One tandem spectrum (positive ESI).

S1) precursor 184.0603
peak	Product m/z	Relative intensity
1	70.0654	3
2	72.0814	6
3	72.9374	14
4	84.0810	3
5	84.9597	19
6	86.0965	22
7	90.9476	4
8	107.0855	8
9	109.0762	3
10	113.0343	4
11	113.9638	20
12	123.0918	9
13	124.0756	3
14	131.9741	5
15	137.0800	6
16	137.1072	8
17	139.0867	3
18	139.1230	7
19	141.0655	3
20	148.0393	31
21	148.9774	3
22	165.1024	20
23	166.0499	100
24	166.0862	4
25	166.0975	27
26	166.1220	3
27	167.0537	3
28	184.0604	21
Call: C8H10NO4+; most likely C8H9NO4 as [M+H]+. No structure assigned. (p = 0.89). Observed at 29 s.
Assigned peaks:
- 148.0393 C8H6NO2+
- 166.0499 C8H8NO3+
- 184.0604 C8H10NO4+ (precursor)

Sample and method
Species: Rattus norvegicus
MS platform: Q Exactive
Preparation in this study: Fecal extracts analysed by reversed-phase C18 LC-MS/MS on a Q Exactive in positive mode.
Setting: chronic disruption of rhythms
Treatment: control diet
Material: feces
Dataset: ONR Primary - Rat - fecal
